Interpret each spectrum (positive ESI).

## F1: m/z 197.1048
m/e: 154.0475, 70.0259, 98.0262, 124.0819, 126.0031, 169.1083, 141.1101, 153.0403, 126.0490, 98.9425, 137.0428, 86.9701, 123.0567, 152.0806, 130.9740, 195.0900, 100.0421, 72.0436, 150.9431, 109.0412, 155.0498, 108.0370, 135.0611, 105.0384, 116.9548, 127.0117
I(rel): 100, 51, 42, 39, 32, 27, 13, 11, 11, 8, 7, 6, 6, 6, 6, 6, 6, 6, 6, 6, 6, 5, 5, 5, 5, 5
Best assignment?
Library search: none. Formula: undetermined. Precursor loses CO to 169.1083. By mass alone: 169.1083 C7H13N4O+. RT = 242 s

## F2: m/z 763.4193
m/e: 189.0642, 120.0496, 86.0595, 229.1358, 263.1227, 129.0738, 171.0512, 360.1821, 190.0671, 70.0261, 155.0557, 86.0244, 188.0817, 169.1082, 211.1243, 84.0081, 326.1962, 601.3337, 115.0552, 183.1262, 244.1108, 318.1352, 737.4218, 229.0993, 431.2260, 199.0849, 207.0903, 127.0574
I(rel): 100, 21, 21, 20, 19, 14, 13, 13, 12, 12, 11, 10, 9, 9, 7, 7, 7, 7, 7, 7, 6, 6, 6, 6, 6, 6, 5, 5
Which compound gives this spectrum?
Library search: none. Formula: undetermined. By mass alone: 169.1082 C7H13N4O+, 86.0595 C4H8NO+, 84.0081 C3H2NO2+. RT = 236 s

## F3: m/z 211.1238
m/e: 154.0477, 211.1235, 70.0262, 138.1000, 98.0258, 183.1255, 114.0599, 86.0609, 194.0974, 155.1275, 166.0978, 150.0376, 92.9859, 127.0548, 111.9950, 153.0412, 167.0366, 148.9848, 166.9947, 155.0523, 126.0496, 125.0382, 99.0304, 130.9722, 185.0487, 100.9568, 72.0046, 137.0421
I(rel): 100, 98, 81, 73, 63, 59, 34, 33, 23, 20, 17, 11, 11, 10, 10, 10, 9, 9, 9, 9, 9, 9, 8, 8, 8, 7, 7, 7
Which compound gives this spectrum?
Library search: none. Formula: undetermined. Precursor loses NH3 to 194.0974. RT = 275 s

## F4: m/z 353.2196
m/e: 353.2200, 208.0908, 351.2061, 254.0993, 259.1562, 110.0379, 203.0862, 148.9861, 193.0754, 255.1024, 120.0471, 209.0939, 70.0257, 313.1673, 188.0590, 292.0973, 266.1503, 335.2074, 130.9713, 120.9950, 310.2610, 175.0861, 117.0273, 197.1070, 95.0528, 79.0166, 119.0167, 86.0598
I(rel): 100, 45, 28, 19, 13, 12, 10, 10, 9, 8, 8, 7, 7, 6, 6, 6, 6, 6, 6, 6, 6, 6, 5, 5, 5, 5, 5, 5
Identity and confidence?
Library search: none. Formula: undetermined. Precursor loses H2O to 335.2074. By mass alone: 86.0598 C4H8NO+. RT = 246 s

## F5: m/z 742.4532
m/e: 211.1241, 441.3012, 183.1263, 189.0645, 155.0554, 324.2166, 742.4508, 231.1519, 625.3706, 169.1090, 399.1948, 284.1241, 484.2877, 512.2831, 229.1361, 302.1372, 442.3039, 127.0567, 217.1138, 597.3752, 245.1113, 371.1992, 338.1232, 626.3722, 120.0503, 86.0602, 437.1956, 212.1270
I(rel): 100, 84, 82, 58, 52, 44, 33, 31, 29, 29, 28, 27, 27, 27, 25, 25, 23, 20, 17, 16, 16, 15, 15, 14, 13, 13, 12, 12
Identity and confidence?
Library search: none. Formula: undetermined. By mass alone: 86.0602 C4H8NO+. RT = 214 s

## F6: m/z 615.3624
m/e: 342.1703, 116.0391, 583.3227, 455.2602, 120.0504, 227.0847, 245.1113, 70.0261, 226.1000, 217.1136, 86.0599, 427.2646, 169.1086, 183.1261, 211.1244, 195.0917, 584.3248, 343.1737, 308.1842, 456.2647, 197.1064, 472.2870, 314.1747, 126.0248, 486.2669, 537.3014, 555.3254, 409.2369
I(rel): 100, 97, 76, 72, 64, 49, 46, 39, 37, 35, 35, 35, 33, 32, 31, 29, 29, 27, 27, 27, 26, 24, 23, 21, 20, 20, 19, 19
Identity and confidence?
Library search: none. Formula: undetermined. By mass alone: 169.1086 C7H13N4O+, 86.0599 C4H8NO+. RT = 222 s

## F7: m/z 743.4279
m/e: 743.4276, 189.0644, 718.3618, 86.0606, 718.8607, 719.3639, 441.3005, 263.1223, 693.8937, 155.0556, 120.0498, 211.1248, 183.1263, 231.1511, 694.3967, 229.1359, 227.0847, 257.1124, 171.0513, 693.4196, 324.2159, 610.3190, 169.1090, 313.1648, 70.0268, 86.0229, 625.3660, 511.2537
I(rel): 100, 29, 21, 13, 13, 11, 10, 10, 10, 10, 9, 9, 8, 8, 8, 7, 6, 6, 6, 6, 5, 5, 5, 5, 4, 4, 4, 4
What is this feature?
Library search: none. Formula: undetermined. By mass alone: 86.0606 C4H8NO+. RT = 234 s

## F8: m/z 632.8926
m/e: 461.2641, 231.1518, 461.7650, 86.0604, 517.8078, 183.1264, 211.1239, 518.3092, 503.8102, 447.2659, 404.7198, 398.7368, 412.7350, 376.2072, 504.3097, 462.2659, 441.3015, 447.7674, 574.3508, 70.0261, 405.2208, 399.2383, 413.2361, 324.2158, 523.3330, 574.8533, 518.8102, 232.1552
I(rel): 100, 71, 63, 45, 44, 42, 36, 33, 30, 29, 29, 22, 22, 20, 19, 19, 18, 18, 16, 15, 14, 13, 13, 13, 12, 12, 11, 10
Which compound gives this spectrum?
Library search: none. Formula: undetermined. By mass alone: 86.0604 C4H8NO+. RT = 211 s

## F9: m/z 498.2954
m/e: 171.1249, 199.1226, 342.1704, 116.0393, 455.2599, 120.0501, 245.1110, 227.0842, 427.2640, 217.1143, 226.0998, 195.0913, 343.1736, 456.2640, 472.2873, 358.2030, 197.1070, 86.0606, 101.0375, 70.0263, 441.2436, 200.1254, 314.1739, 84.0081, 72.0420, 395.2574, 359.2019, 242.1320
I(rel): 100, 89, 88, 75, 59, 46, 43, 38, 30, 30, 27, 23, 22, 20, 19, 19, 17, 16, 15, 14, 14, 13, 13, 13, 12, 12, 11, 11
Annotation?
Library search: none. Formula: undetermined. By mass alone: 86.0606 C4H8NO+, 84.0081 C3H2NO2+. RT = 206 s

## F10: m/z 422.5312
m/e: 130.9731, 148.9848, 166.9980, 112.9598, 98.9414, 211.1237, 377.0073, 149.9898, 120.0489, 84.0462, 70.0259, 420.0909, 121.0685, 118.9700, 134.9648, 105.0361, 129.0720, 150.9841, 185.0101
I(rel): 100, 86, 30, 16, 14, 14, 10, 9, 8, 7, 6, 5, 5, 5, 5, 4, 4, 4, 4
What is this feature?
Likely inorganic or metal-containing ion. Confidence 0.80. RT = 265 s

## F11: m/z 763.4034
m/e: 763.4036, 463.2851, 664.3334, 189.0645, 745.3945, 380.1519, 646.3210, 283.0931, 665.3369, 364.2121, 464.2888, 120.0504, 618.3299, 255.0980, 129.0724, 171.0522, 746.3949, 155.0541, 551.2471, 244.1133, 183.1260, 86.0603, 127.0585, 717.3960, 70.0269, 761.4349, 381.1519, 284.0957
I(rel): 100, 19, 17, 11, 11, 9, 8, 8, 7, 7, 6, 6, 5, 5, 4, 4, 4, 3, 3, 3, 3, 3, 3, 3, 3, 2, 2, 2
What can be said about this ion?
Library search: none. Formula: undetermined. Precursor loses CH2O2 to 717.3960. By mass alone: 86.0603 C4H8NO+. RT = 241 s

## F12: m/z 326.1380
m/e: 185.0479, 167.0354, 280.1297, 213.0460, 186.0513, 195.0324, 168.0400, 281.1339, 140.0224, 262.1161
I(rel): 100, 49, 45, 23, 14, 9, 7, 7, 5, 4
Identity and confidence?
C19H20NO4+; most likely C19H19NO4 as [M+H]+. No structure assigned. RT = 279 s

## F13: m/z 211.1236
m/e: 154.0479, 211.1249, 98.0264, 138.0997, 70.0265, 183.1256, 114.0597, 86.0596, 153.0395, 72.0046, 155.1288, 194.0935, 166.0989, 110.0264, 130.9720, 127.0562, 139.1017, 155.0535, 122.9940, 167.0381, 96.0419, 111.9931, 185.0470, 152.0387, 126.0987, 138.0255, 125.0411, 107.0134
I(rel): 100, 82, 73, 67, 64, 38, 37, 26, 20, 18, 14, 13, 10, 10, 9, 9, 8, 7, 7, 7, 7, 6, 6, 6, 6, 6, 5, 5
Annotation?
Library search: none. Formula: undetermined. RT = 239 s

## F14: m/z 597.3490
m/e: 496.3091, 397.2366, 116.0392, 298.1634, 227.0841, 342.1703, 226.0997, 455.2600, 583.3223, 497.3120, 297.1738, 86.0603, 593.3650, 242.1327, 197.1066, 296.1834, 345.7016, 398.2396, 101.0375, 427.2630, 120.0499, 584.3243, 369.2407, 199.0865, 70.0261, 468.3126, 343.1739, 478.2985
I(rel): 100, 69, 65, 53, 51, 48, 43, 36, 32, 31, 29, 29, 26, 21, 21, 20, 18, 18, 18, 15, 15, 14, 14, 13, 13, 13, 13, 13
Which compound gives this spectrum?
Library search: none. Formula: undetermined. By mass alone: 86.0603 C4H8NO+. RT = 209 s

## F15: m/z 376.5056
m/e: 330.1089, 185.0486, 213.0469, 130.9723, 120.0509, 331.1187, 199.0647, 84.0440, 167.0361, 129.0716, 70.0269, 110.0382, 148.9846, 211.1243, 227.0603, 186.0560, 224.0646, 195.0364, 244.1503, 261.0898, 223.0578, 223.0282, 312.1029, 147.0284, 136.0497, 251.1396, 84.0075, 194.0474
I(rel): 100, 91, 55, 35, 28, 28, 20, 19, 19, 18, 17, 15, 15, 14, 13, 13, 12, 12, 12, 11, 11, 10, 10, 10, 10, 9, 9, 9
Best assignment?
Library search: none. Formula: undetermined. By mass alone: 84.0440 C4H6NO+, 84.0075 C3H2NO2+. Commonly read as 84.0440 (glutamate or glutamine fragment), though other structures fit. RT = 245 s

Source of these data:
Species named by the depositors: Skin microbe isolates
MS platform: impact HD
Material: culture extract of skin isolate
Setting: human skin isolate
Medium: TSB
Extract: SPE HLB, 100% MeOH elution
Title: Human Skin Microbiome Isolates
Keywords: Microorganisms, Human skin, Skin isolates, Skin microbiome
